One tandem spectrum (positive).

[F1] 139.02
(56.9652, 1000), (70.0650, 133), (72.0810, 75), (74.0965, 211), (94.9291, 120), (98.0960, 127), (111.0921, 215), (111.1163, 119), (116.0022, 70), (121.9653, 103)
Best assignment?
Reads as inorganic or metal-containing ion. This scan alone may not settle the call. Estimated probability 0.78. tR 15.1 min.

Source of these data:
Organism: Homo sapiens
Instrument: Q Exactive
This injection: method: pHILIC, Q Exactive, positive mode MS/MS; smoking: ExSmoker; material: urine; extract: chloroform/methanol/water (1:3:1); clinical group: resistant hypertension patients
Project: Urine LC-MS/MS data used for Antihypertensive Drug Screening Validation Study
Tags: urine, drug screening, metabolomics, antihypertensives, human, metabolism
